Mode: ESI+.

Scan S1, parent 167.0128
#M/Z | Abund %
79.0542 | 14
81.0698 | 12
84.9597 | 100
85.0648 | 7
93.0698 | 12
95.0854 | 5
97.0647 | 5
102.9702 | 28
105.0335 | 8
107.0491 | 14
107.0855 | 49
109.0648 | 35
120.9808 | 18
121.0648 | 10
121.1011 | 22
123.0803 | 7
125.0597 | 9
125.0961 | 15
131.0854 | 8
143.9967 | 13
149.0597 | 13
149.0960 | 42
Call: Likely calcium adduct ion: CaC5H7N2O2+. Estimated probability 0.54. It comes off at 176 s.

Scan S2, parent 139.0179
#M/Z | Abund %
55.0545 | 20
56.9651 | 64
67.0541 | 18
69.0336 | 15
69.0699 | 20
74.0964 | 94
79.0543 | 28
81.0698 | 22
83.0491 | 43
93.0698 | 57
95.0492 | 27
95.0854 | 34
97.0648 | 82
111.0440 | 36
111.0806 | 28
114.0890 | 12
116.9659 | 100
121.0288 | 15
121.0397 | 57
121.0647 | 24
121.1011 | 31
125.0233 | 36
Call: Fragments with one fitting formula: 55.0545 C4H7+. Formula: undetermined. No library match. It comes off at 225 s.

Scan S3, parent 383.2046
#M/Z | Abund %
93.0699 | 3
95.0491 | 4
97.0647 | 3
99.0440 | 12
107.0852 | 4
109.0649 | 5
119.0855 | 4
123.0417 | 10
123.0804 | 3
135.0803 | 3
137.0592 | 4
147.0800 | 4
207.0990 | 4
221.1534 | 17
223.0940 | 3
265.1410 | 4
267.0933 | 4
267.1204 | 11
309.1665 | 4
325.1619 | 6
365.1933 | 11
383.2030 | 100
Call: Losses from the precursor: H2O to 365.1933. Fragments with one fitting formula: 135.0803 C9H11O+, 123.0804 C8H11O+, 119.0855 C9H11+, 109.0649 C7H9O+, 107.0852 C8H11+, 99.0440 C5H7O2+, 97.0647 C6H9O+, 95.0491 C6H7O+, 93.0699 C7H9+. Formula candidates: C18H32NaO7+, score 0.28. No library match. It comes off at 224 s.

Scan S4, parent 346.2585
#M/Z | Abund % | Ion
60.0446 | 100 | C2H6NO+
81.0697 | 4 | 
99.0440 | 5 | C5H7O2+
99.0803 | 5 | C6H11O+
125.0960 | 4 | C8H13O+
137.0595 | 5 | C8H9O2+
139.1117 | 5 | C9H15O+
142.1225 | 9 | C8H16NO+
155.1064 | 5 | C9H15O2+
160.1330 | 15 | C8H18NO2+
173.1172 | 11 | C9H17O3+
196.1328 | 7 | 
211.1326 | 11 | 
214.1435 | 5 | C11H20NO3+
215.1275 | 4 | C11H19O4+
232.1543 | 7 | C11H22NO4+
268.1044 | 3 | 
293.2101 | 4 | C18H29O3+ loss of 2 H2O + NH3
300.0942 | 11 | 
314.1098 | 8 | 
328.1258 | 8 | 
346.2585 | 34 | C18H36NO5+ (precursor)
Call: Tentative composition C18H36NO5+. This scan alone may not settle the call. Estimated probability 0.75. It comes off at 240 s.

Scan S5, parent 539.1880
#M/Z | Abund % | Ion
85.0283 | 2 | C4H5O2+
97.0283 | 3 | C5H5O2+
137.0595 | 2 | C8H9O2+
140.0683 | 1 | 
151.0388 | 1 | 
153.0540 | 1 | 
167.0701 | 2 | C9H11O3+
175.0365 | 20 | C8H8NaO3+
175.0601 | 2 | C7H11O5+
181.0490 | 2 | C9H9O4+
185.0808 | 3 | C9H13O4+
189.0523 | 1 | C9H10NaO3+
195.1010 | 1 | 
205.0468 | 3 | C9H10NaO4+
219.1011 | 3 | C13H15O3+
263.0914 | 1 | 
264.0931 | 1 | 
539.1872 | 100 | C27H32NaO10+ (precursor)
Call: Ion C27H32NaO10+, likely [M+Na]+ of C27H32O10; structure open. Estimated probability 0.74. It comes off at 179 s.

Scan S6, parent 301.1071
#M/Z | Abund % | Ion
91.0542 | 6 | C7H7+
95.0855 | 5 | C7H11+
99.0439 | 5 | C5H7O2+
107.0490 | 5 | C7H7O+
119.0491 | 7 | C8H7O+
153.0698 | 5 | C12H9+
155.1065 | 7 | 
181.0645 | 15 | C13H9O+
195.0804 | 10 | C14H11O+
198.0673 | 5 | C13H10O2+•
205.1222 | 6 | 
209.0594 | 6 | C14H9O2+ loss of C3H8O3
213.0910 | 14 | C14H13O2+ loss of C3H4O3
223.0749 | 7 | C15H11O2+ loss of C2H6O3
223.1324 | 11 | 
226.0623 | 8 | C14H10O3+•
241.0857 | 17 | C15H13O3+ loss of C2H4O2
251.0701 | 5 | C16H11O3+ loss of CH6O2
258.0882 | 5 | C15H14O4+•
265.1430 | 9 | 
283.1529 | 6 | 
301.1065 | 100 | C17H17O5+ (precursor)
Call: Ion C17H17O5+, likely [M+H]+ of C17H16O5; structure open. Estimated probability 0.79. It comes off at 223 s.
Ranked candidates for C17H16O5 [M+H]+: COc1cc(C=Cc2cc(C=O)c(O)c(OC)c2)ccc1O, p=23%; COc1cc(C=Cc2cc(C=O)cc(OC)c2O)ccc1O (in silico), p=3%; none of these, p=74%

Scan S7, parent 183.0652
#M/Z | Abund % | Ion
57.0701 | 15 | 
72.0807 | 59 | 
83.0490 | 4 | C5H7O+
93.0698 | 4 | C7H9+ loss of C2H2O4
95.0491 | 50 | C6H7O+ loss of C3H4O3
95.0854 | 5 | C7H11+ loss of C2O4
97.0647 | 6 | C6H9O+ loss of C3H2O3
99.0440 | 5 | C5H7O2+ loss of C4H4O2
100.0756 | 42 | 
113.9636 | 13 | 
123.0439 | 100 | C7H7O2+ loss of C2H4O2
123.0802 | 9 | 
124.0473 | 5 | 
125.0596 | 8 | C7H9O2+ loss of C2H2O2
131.9741 | 9 | 
137.0960 | 5 | 
140.0466 | 21 | C7H8O3+•
155.0701 | 40 | C8H11O3+ loss of CO
156.1382 | 9 | 
159.9689 | 6 | 
165.0909 | 11 | 
183.0655 | 15 | C9H11O4+ (precursor)
Call: [M+H]+ of C9H10O4; a weak lead is Syringaldehyde, COc1cc(C=O)cc(OC)c1O or something close to it. Estimated probability 0.54. It comes off at 216 s.
Ranked candidates for C9H10O4 [M+H]+: Syringaldehyde, COc1cc(C=O)cc(OC)c1O, p=32%; none of these, p=68%

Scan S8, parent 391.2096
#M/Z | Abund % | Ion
57.0701 | 5 | C4H9+
59.0494 | 2 | 
71.0855 | 8 | C5H11+
99.0439 | 2 | 
107.0490 | 6 | C7H7O+
109.0648 | 2 | 
121.0647 | 2 | 
125.0959 | 2 | 
137.0595 | 2 | C8H9O2+
147.0803 | 2 | C10H11O+
149.0232 | 52 | C8H5O3+
150.0266 | 2 | 
167.0337 | 7 | C8H7O4+
167.0696 | 4 | C9H11O3+
177.0543 | 2 | 
187.1117 | 2 | C13H15O+
197.0596 | 2 | C13H9O2+
247.1306 | 2 | 
251.1249 | 3 | C12H20NaO4+
333.1664 | 7 | C17H26NaO5+ loss of C3H6O
373.1998 | 8 | 
391.2097 | 100 | C20H32NaO6+ (precursor)
Call: Tentative composition C20H32NaO6+. Estimated probability 0.67. It comes off at 242 s.

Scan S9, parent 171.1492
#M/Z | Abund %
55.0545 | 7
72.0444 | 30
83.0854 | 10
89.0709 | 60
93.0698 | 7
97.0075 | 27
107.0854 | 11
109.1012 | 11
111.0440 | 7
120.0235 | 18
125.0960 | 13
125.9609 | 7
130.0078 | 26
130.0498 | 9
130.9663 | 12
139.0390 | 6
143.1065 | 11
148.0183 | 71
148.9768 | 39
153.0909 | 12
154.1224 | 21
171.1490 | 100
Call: The ion is C9H19N2O+. This scan alone may not settle the call. It comes off at 175 s.

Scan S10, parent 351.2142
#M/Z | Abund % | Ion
93.0698 | 1 | C7H9+
99.0440 | 2 | C5H7O2+
101.0596 | 1 | C5H9O2+
107.0853 | 1 | C8H11+
109.0646 | 1 | C7H9O+
111.0804 | 1 | C7H11O+
123.0802 | 1 | C8H11O+
125.0959 | 1 | C8H13O+
135.0804 | 1 | C9H11O+
149.0960 | 1 | C10H13O+
153.0908 | 1 | C9H13O2+
165.0907 | 1 | C10H13O2+
167.1066 | 1 | C10H15O2+
183.1018 | 1 | C10H15O3+
195.1012 | 1 | C11H15O3+
251.1251 | 2 | C12H20NaO4+
263.1621 | 1 | C14H24NaO3+ loss of C4H8O2
293.1718 | 5 | C15H26NaO4+ loss of C3H6O
315.1949 | 1 | 
333.1677 | 1 | 
333.2042 | 4 | C18H30NaO4+ loss of H2O
351.2138 | 100 | C18H32NaO5+ (precursor)
Call: Ion C18H32NaO5+, likely [M+Na]+ of C18H32O5; structure open. This scan alone may not settle the call. Estimated probability 0.90. It comes off at 237 s.

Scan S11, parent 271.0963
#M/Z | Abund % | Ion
91.0541 | 6 | C7H7+
119.0490 | 10 | C8H7O+
121.0648 | 3 | C8H9O+
137.0596 | 4 | C8H9O2+
149.0597 | 3 | C9H9O2+
153.0697 | 8 | C12H9+
155.0854 | 8 | C12H11+
165.0697 | 27 | C13H9+
181.0645 | 5 | C13H9O+ loss of C3H6O3
183.0803 | 36 | C13H11O+ loss of C3H4O3
193.0640 | 13 | C14H9O+ loss of C2H6O3
207.0439 | 3 | 
210.0672 | 3 | 
211.0751 | 39 | C14H11O2+ loss of C2H4O2
212.0809 | 6 | 
221.0594 | 14 | C15H9O2+ loss of CH6O2
225.0908 | 3 | C15H13O2+ loss of CH2O2
228.0779 | 4 | 
239.0700 | 8 | C15H11O3+ loss of CH4O
242.0935 | 5 | C15H14O3+•
243.1012 | 5 | C15H15O3+ loss of CO
271.0962 | 100 | C16H15O4+ (precursor)
Call: [M+H]+ of C16H14O4; a weak lead is COc1cc(C=Cc2ccc(O)c(C=O)c2)ccc1O or something close to it. Class: Stilbenes. Estimated probability 0.51. It comes off at 188 s.
Ranked candidates for C16H14O4 [M+H]+: COc1cc(C=Cc2ccc(O)c(C=O)c2)ccc1O, p=12%; COc1cc(C=Cc2ccc(O)cc2)cc(C=O)c1O (in silico), p=5%; none of these, p=83%

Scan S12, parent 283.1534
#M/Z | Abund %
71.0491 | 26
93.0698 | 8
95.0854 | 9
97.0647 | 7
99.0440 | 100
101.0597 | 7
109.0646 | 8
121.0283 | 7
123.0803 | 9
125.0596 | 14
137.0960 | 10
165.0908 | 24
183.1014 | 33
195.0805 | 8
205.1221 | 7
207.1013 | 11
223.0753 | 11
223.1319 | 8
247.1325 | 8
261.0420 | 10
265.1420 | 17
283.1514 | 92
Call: Losses from the precursor: H2O to 265.1420, C6H10O4 to 137.0960. Formula candidates: C15H23O5+, score 0.89. Under C15H23O5+: main product ions: 247.1325 C15H19O3+, 223.1319 C13H19O3+, 207.1013 C12H15O3+, 205.1221 C13H17O2+, 195.0805 C14H11O+, 183.1014 C10H15O3+, 165.0908 C10H13O2+, 137.0960 C9H13O+, 125.0596 C7H9O2+, 123.0803 C8H11O+, 121.0283 C7H5O2+, 109.0646 C7H9O+, 101.0597 C5H9O2+, 99.0440 C5H7O2+, 97.0647 C6H9O+, 95.0854 C7H11+, 93.0698 C7H9+, 71.0491 C4H7O+. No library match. It comes off at 205 s.

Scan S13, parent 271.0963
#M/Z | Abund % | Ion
91.0541 | 6 | C7H7+
99.0440 | 8 | C5H7O2+
119.0491 | 11 | C8H7O+
121.0647 | 3 | C8H9O+
137.0596 | 5 | C8H9O2+
153.0697 | 8 | C12H9+
155.0854 | 8 | C12H11+
165.0697 | 29 | C13H9+
173.0693 | 6 | 
174.0774 | 5 | 
181.0645 | 6 | C13H9O+ loss of C3H6O3
183.0803 | 35 | C13H11O+ loss of C3H4O3
193.0639 | 13 | C14H9O+ loss of C2H6O3
207.0437 | 4 | 
211.0751 | 41 | C14H11O2+ loss of C2H4O2
212.0809 | 6 | 
221.0594 | 14 | C15H9O2+ loss of CH6O2
228.0775 | 4 | C14H12O3+•
239.0699 | 8 | C15H11O3+ loss of CH4O
242.0936 | 5 | C15H14O3+•
243.1010 | 6 | C15H15O3+ loss of CO
271.0960 | 100 | C16H15O4+ (precursor)
Call: [M+H]+ of C16H14O4; a weak lead is COc1cc(C=Cc2ccc(O)c(C=O)c2)ccc1O or something close to it. Class: Stilbenes. Estimated probability 0.50. It comes off at 211 s.
Ranked candidates for C16H14O4 [M+H]+: COc1cc(C=Cc2ccc(O)c(C=O)c2)ccc1O, p=12%; COc1cc(C=Cc2ccc(O)cc2)cc(C=O)c1O (in silico), p=5%; none of these, p=83%

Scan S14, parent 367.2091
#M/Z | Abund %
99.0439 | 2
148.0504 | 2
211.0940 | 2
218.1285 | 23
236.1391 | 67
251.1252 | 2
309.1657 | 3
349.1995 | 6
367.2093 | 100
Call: [M+Na]+ of C18H32O6; a weak lead is delta14-9-PhytoF, CCC(O)C=CC(O)C1CC(O)C(CCCCCCCC(=O)O)O1 or something close to it. This scan alone may not settle the call. Estimated probability 0.53. It comes off at 205 s.
Ranked candidates for C18H32O6 [M+Na]+: delta14-9-PhytoF, CCC(O)C=CC(O)C1CC(O)C(CCCCCCCC(=O)O)O1, p=12%; delta10-13-PhytoF, CCC1OC(C(O)C=CC(O)CCCCCCCC(=O)O)CC1O, p=5%; delta14-10-PhytoF, CCC(O)C=CC1OC(C(O)CCCCCCCC(=O)O)CC1O, p=5%; FA 18:2+4O, CCC(O)C1CC(O)C(C=CC(O)CCCCCCCC(=O)O)O1, p=5%; CCC(O)C1CC(O)C(CC=CCC(O)CCCCCC(=O)O)O1, p=4%; none of these, p=69%

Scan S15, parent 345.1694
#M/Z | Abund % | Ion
99.0440 | 6 | C5H7O2+
101.0597 | 5 | C5H9O2+
131.0491 | 15 | C9H7O+
133.0648 | 5 | C9H9O+
137.0596 | 62 | C8H9O2+
143.0702 | 9 | C7H11O3+
151.0753 | 10 | C9H11O2+
163.0752 | 54 | C10H11O2+
164.0788 | 5 | 
175.0753 | 5 | C11H11O2+
177.0908 | 100 | C11H13O2+
178.0940 | 6 | 
181.0495 | 8 | C9H9O4+
191.0701 | 15 | C11H11O3+
195.1013 | 11 | C11H15O3+
221.1169 | 9 | C13H17O3+
285.1117 | 7 | C17H17O4+ loss of C3H8O
295.0961 | 7 | 
299.0907 | 5 | 
299.1273 | 4 | C18H19O4+ loss of C2H6O
313.1065 | 39 | 
314.1121 | 8 | 
Call: Ion C20H25O5+, likely [M+H]+ of C20H24O5; structure open. Estimated probability 0.90. It comes off at 210 s.

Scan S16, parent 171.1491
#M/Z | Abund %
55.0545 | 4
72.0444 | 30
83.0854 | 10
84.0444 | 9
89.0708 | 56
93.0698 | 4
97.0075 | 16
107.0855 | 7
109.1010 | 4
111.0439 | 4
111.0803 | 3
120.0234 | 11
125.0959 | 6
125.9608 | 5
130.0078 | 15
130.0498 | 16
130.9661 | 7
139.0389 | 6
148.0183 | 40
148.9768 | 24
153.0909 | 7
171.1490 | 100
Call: [M+H]+ of C9H18N2O; a weak lead is 3-Cyclohexyl-1,1-dimethylurea, CN(C)C(=O)NC1CCCCC1 or something close to it. It comes off at 229 s.

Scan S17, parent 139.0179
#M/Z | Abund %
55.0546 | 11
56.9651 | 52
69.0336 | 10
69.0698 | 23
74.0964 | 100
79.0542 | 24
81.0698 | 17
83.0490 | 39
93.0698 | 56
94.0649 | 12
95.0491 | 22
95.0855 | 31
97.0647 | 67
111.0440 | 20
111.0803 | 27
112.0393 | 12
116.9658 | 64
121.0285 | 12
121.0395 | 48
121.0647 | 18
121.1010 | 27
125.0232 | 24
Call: Fragments with one fitting formula: 55.0546 C4H7+. Formula: undetermined. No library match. It comes off at 235 s.

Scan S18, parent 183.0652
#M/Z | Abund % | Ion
72.9371 | 6 | 
83.0854 | 12 | C6H11+ loss of C3O4
93.0698 | 6 | C7H9+ loss of C2H2O4
95.0491 | 50 | C6H7O+ loss of C3H4O3
95.0854 | 7 | C7H11+ loss of C2O4
97.0648 | 5 | C6H9O+ loss of C3H2O3
99.0440 | 8 | C5H7O2+ loss of C4H4O2
100.1120 | 21 | 
113.9636 | 34 | 
123.0439 | 100 | C7H7O2+ loss of C2H4O2
123.0802 | 11 | 
124.0472 | 5 | 
125.0596 | 12 | C7H9O2+ loss of C2H2O2
131.9741 | 22 | 
137.0960 | 9 | 
140.0467 | 21 | C7H8O3+•
141.9584 | 9 | 
147.0803 | 4 | 
155.0701 | 42 | C8H11O3+ loss of CO
159.9690 | 16 | 
165.0909 | 14 | 
183.0659 | 13 | C9H11O4+ (precursor)
Call: [M+H]+ of C9H10O4; a weak lead is Syringaldehyde, COc1cc(C=O)cc(OC)c1O or something close to it. Class: Phenols. Estimated probability 0.55. It comes off at 183 s.
Ranked candidates for C9H10O4 [M+H]+: Syringaldehyde, COc1cc(C=O)cc(OC)c1O, p=19%; none of these, p=81%

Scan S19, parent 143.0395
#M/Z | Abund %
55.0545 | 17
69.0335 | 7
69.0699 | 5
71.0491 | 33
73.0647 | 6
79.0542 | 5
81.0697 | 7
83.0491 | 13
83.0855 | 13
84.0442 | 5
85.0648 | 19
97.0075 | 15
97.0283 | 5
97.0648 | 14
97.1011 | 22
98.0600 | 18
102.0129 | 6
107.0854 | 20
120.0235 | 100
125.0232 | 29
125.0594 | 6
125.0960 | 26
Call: Fragments with one fitting formula: 98.0600 C5H8NO+, 97.0648 C6H9O+, 83.0491 C5H7O+, 81.0697 C6H9+, 79.0542 C6H7+, 71.0491 C4H7O+, 69.0335 C4H5O+. Formula: undetermined. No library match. It comes off at 184 s.

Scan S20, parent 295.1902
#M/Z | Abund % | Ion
93.0698 | 25 | C7H9+
95.0854 | 29 | C7H11+
99.0440 | 45 | C5H7O2+
107.0855 | 23 | C8H11+
109.0648 | 26 | C7H9O+
111.0804 | 18 | C7H11O+
119.0855 | 18 | C9H11+
121.0396 | 30 | 
123.0804 | 20 | C8H11O+
133.1011 | 20 | C10H13+
135.0803 | 39 | C9H11O+
137.0960 | 18 | C9H13O+
151.0389 | 30 | C8H7O3+
153.0908 | 70 | C9H13O2+
159.1165 | 19 | C12H15+
193.1223 | 33 | C12H17O2+
209.1169 | 20 | C12H17O3+ loss of C5H10O
211.1327 | 63 | C12H19O3+ loss of C5H8O
248.1501 | 18 | 
277.1542 | 100 | 
277.1808 | 17 | 
295.1905 | 21 | C17H27O4+ (precursor)
Call: Ion C17H27O4+, likely [M+H]+ of C17H26O4; structure open. Estimated probability 0.82. It comes off at 225 s.

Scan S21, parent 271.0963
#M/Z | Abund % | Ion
91.0541 | 6 | C7H7+
119.0491 | 10 | C8H7O+
121.0645 | 3 | C8H9O+
133.1010 | 3 | 
137.0597 | 4 | C8H9O2+
153.0696 | 7 | C12H9+
155.0853 | 8 | C12H11+
165.0697 | 26 | C13H9+
181.0646 | 5 | C13H9O+ loss of C3H6O3
183.0803 | 35 | C13H11O+ loss of C3H4O3
193.0639 | 11 | C14H9O+ loss of C2H6O3
207.0441 | 4 | 
210.0673 | 3 | 
211.0751 | 40 | C14H11O2+ loss of C2H4O2
212.0811 | 6 | 
221.0594 | 13 | C15H9O2+ loss of CH6O2
225.0910 | 3 | C15H13O2+ loss of CH2O2
228.0777 | 4 | C14H12O3+•
239.0697 | 9 | C15H11O3+ loss of CH4O
242.0933 | 5 | C15H14O3+•
243.1009 | 5 | C15H15O3+ loss of CO
271.0961 | 100 | C16H15O4+ (precursor)
Call: [M+H]+ of C16H14O4; a weak lead is COc1cc(C=Cc2ccc(O)c(C=O)c2)ccc1O or something close to it. Class: Stilbenes. Estimated probability 0.51. It comes off at 242 s.
Ranked candidates for C16H14O4 [M+H]+: COc1cc(C=Cc2ccc(O)c(C=O)c2)ccc1O, p=12%; COc1cc(C=Cc2ccc(O)cc2)cc(C=O)c1O (in silico), p=5%; none of these, p=83%

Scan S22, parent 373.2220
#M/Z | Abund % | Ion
69.0700 | 8 | C5H9+
89.0596 | 25 | C4H9O2+
95.0854 | 16 | C7H11+
107.0854 | 12 | C8H11+
109.0647 | 8 | C7H9O+
109.1011 | 68 | C8H13+
119.0854 | 35 | C9H11+
121.1011 | 13 | C9H13+
123.0803 | 11 | C8H11O+
133.0860 | 9 | C6H13O3+
133.1010 | 17 | C10H13+
135.1167 | 94 | C10H15+
137.0596 | 18 | C8H9O2+
137.0959 | 14 | C9H13O+
151.1480 | 11 | C11H19+
153.0547 | 12 | C8H9O3+
175.1480 | 58 | C13H19+
193.1586 | 74 | C13H21O+
211.1690 | 100 | C13H23O2+
212.1726 | 8 | 
219.0649 | 25 | 
221.0805 | 16 | 
Call: Ion C19H33O7+, likely [M+H]+ of C19H32O7; structure open. Class: Fatty Acyls. Estimated probability 0.95. It comes off at 212 s.
Ranked candidates for C19H32O7 [M+H]+: CC1=CC(=O)CC(C)(C)C1CCC(C)OC1OC(CO)C(O)C(O)C1O, p=12%; none of these, p=88%

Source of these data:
Source given for the study: built environment
MS platform: Q Exactive
Study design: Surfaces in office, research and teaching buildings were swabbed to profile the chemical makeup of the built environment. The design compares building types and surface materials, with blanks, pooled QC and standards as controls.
Surface location: MensRestroom_DoorHandle
Method: C18 positive ESI Q Exactive Plus
Extract: 50% ethanol
Material: metal surface swab
Setting: office building
Study: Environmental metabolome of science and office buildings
